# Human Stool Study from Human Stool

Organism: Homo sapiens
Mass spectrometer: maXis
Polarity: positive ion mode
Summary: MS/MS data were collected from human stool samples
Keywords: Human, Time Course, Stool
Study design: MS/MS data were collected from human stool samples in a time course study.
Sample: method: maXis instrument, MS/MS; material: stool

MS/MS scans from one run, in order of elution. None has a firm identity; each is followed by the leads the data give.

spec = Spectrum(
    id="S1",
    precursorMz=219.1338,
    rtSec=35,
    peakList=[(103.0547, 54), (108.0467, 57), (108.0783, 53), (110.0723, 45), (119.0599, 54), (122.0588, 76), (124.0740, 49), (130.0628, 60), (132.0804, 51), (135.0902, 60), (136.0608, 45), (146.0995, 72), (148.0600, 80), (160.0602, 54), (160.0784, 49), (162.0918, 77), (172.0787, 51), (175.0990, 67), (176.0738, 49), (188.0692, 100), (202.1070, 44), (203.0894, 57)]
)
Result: Losses from the precursor: NH3 to 202.1070, C3H9N to 160.0602. Ion formula probably C9H19N2O4+. This spectrum alone may not be enough to confirm it.

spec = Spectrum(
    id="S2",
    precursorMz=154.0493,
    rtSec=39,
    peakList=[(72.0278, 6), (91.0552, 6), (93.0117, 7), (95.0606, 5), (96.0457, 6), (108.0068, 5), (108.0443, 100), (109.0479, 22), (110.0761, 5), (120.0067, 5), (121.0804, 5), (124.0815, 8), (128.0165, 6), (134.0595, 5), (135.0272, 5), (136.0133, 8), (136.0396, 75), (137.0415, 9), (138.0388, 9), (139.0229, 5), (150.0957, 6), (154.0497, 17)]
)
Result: Losses from the precursor: H2O to 136.0396, CH2O2 to 108.0443. Ion C7H8NO3+, likely [M+H]+ of C7H7NO3; structure open. A better scan would help confirm this.
Candidates for C7H7NO3 [M+H]+, with the chance of each: 6% 3-Hydroxyanthranilic acid, Nc1c(O)cccc1C(=O)O | 4% 5-Aminosalicylic acid, Nc1ccc(O)c(C(=O)O)c1 | 3% 4-hydroxy-3-hydroxyiminocyclohexa-1,5-diene-1-carbaldehyde, O=CC1=CC(=NO)C(O)C=C1 | 87% not listed

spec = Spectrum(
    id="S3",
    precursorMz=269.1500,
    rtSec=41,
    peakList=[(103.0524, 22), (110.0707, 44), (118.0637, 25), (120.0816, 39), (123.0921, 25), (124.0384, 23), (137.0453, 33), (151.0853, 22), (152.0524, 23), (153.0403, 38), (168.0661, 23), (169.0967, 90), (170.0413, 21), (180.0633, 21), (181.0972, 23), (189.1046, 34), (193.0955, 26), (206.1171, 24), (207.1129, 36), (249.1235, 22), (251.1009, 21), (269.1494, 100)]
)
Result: Losses from the precursor: C6H10O4 to 123.0921. No formula scored well. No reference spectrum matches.

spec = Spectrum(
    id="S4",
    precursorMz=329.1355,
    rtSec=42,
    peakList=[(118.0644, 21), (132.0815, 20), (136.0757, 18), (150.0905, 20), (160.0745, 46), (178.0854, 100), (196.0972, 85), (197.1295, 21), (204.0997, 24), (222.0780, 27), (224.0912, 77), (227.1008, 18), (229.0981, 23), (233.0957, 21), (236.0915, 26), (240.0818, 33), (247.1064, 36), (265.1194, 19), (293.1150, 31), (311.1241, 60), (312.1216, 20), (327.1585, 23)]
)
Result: Losses from the precursor: H2O to 311.1241, 2 H2O to 293.1150, CH2O2 + H2O to 265.1194. Fragments: 311.1241 C14H19N2O6+, 247.1064 C13H15N2O3+, 224.0912 C11H14NO4+, 196.0972 C10H14NO3+, 178.0854 C10H12NO2+, 160.0745 C10H10NO+. Ion C14H21N2O7+, likely [M+H]+ of C14H20N2O7; structure open.

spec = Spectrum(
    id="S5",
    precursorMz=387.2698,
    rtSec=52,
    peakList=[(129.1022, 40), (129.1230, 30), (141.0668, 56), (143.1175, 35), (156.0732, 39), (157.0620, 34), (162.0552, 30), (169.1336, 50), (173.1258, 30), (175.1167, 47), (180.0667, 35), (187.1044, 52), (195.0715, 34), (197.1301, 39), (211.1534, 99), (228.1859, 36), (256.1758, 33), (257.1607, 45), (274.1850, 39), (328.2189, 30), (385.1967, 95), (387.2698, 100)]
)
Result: No formula scored well. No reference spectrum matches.

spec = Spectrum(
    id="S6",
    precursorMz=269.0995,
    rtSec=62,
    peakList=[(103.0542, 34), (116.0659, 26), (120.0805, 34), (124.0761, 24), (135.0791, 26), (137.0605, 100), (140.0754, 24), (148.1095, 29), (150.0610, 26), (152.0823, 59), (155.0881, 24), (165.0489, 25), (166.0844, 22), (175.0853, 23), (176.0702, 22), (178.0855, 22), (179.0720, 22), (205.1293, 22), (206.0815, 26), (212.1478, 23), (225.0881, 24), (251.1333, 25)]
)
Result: No formula scored well. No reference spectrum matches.

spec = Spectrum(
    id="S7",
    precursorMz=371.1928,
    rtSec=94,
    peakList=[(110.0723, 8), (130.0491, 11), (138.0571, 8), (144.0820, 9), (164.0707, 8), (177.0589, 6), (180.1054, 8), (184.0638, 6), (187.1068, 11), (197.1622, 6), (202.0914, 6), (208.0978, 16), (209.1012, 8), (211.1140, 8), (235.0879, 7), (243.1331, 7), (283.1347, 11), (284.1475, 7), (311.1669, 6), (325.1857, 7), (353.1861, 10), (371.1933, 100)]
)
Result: Losses from the precursor: CH2O2 to 325.1857. Ion formula probably C21H27N2O4+. A better scan would help confirm this.

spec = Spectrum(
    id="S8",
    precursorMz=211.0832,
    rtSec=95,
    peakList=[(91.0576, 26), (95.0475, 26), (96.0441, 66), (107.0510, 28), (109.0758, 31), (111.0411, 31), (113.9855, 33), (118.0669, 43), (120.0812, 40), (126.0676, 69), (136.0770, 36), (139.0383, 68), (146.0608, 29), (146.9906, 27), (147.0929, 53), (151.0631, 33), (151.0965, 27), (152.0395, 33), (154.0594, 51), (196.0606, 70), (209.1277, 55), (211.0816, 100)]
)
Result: Losses from the precursor: C2H4O2 to 151.0631. Tentatively 1,3,7-trimethyluric acid, Cn1c(=O)c2c(nc(O)n2C)n(C)c1=O (C8H10N4O3, [M+H]+).

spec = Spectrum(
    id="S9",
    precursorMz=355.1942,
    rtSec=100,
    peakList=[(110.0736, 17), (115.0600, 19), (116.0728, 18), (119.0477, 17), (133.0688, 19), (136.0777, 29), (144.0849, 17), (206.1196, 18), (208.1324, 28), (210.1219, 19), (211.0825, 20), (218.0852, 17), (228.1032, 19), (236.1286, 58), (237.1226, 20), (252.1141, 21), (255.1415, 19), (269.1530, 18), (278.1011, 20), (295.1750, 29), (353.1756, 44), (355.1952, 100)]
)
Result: Losses from the precursor: C2H4O2 to 295.1750. No formula scored well. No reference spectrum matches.

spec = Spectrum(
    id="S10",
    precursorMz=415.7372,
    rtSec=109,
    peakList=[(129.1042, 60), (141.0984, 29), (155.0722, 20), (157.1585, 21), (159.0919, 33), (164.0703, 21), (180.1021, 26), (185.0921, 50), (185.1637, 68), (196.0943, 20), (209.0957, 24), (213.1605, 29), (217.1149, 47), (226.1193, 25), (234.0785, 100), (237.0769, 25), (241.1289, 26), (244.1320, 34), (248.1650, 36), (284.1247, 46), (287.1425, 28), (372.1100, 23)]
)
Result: By mass alone: 129.1042 C6H13N2O+. No formula scored well. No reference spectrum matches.

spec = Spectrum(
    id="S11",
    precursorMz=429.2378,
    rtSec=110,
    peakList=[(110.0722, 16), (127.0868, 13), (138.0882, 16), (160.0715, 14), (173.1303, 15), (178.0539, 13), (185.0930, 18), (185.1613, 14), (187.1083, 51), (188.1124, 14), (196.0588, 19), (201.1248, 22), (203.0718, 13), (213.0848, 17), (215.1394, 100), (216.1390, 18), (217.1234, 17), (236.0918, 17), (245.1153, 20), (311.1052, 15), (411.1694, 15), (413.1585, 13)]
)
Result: Ion formula probably C19H33N4O7+. A better scan would help confirm this.

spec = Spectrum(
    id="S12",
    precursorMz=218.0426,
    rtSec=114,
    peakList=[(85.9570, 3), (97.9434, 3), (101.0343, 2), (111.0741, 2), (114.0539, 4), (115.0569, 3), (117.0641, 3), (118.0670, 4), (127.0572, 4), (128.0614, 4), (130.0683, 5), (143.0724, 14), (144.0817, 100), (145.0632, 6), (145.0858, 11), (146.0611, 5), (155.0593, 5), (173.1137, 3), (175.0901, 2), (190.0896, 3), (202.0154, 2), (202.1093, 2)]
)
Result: Composition C9H9NNaO4+; not identified further. This ion alone may not settle the call. Much of the strong signal is not assigned to this ion.

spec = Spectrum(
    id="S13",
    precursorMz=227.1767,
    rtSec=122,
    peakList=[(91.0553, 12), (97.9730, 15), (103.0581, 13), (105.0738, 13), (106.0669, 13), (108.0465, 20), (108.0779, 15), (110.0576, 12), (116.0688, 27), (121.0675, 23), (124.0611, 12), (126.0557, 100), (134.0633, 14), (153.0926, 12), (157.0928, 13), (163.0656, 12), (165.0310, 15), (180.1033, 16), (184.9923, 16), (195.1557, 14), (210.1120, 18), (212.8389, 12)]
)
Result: No formula scored well. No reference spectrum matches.

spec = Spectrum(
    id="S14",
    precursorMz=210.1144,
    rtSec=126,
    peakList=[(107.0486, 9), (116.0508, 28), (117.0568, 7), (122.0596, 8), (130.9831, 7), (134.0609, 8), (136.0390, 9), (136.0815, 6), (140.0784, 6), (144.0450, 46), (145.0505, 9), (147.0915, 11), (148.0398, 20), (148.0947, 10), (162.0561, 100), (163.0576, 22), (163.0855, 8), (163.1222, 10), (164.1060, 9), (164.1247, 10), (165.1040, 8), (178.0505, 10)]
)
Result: Ion formula probably C11H16NO3+. A better scan would help confirm this.

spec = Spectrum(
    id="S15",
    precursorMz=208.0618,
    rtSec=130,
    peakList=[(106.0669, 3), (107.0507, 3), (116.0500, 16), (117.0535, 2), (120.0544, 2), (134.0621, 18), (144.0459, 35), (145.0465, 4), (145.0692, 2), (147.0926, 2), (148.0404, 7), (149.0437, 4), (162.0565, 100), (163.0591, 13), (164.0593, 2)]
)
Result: Losses from the precursor: CH2O2 to 162.0565, CH2O2 + H2O to 144.0459, C2H2O3 to 134.0621. Ion C7H14NO4S+, likely [M+H]+ of C7H13NO4S; structure open. Class: Carboxylic acids and derivatives.

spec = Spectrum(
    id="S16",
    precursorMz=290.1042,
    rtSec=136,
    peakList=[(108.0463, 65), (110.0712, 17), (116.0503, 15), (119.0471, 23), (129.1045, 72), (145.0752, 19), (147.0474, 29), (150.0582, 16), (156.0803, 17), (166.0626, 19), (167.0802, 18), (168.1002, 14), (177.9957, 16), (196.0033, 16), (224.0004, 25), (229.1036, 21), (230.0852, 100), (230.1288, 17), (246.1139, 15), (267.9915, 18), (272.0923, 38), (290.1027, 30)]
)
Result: Losses from the precursor: H2O to 272.0923, CO2 to 246.1139, C2H4O2 to 230.0852. Ion formula probably C15H16NO5+. A better scan would help confirm this. Much of the strong signal is not assigned to this ion.

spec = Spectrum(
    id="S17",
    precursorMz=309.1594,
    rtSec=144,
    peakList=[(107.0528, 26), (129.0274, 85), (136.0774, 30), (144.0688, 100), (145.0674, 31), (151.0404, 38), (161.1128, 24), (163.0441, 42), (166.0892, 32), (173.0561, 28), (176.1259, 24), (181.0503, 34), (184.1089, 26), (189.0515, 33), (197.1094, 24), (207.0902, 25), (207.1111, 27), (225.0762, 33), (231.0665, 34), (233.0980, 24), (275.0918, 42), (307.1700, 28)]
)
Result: No formula scored well. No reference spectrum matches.

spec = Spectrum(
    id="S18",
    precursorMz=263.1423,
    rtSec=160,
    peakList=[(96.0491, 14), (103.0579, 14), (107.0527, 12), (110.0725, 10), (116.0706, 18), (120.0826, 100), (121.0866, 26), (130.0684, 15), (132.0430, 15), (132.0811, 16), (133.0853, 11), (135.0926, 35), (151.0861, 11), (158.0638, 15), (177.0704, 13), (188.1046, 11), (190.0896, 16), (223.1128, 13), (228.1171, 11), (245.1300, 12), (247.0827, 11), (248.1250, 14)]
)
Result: Losses from the precursor: H2O to 245.1300. By mass alone: 116.0706 C5H10NO2+. Formula candidates: C11H23N2O3S+ 0.81. Top candidate: [M+H]+ of C11H22N2O3S. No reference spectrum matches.

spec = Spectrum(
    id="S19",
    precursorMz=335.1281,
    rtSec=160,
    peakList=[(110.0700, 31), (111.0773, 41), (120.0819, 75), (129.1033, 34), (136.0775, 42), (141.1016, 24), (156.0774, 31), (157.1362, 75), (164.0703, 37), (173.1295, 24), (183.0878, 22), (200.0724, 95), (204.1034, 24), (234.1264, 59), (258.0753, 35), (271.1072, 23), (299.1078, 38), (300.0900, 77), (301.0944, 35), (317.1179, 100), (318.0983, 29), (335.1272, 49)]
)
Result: Losses from the precursor: H2O to 317.1179, H2O + NH3 to 300.0900, 2 H2O to 299.1078. No formula scored well. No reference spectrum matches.

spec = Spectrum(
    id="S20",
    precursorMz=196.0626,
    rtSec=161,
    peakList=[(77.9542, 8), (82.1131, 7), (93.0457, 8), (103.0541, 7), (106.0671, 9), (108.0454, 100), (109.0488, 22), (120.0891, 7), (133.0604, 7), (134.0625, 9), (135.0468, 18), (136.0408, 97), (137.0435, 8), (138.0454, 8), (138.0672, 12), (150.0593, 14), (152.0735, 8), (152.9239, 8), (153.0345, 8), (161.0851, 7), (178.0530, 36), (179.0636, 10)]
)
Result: Losses from the precursor: H2O to 178.0530, C2H4O2 to 136.0408. Likely N-Acetyl Mesalazine, CC(=O)Nc1ccc(O)c(C(=O)O)c1 (C9H9NO4, [M+H]+). Class: Benzene and substituted derivatives. A better scan would help confirm this.
Candidates for C9H9NO4 [M+H]+, with the chance of each: 79% N-Acetyl Mesalazine, CC(=O)Nc1ccc(O)c(C(=O)O)c1 | 21% not listed

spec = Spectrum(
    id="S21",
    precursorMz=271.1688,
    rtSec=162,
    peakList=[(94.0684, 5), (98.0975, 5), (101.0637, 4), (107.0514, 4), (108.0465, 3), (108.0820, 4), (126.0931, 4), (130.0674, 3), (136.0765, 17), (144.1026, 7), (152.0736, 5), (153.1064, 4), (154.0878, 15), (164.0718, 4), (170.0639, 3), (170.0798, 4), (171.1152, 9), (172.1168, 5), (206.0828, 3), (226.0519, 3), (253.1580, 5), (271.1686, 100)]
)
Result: Losses from the precursor: H2O to 253.1580. By mass alone: 126.0931 C7H12NO+, 108.0820 C7H10N+, 98.0975 C6H12N+. No formula scored well. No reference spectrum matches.

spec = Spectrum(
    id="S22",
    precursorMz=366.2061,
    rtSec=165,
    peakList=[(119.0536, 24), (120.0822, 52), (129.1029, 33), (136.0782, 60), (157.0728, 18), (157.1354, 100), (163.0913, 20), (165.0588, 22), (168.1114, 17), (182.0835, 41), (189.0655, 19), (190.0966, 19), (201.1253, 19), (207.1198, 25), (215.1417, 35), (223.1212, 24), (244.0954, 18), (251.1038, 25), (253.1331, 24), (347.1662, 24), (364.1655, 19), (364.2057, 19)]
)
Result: Ion formula probably C18H28N3O5+. A better scan would help confirm this.
Candidates for C18H27N3O5 [M+H]+, with the chance of each: 10% Phe-Ser-Leu, CC(C)CC(NC(=O)C(CO)NC(=O)C(N)Cc1ccccc1)C(=O)O | 8% Phe-Ser-Ile, CCC(C)C(NC(=O)C(CO)NC(=O)C(N)Cc1ccccc1)C(=O)O | 8% Phe-Leu-Ser, CC(C)CC(NC(=O)C(N)Cc1ccccc1)C(=O)NC(CO)C(=O)O | 4% Ser-Phe-Ile, CCC(C)C(NC(=O)C(Cc1ccccc1)NC(=O)C(N)CO)C(=O)O | 3% Phe-Ile-Ser, CCC(C)C(NC(=O)C(N)Cc1ccccc1)C(=O)NC(CO)C(=O)O | 67% not listed
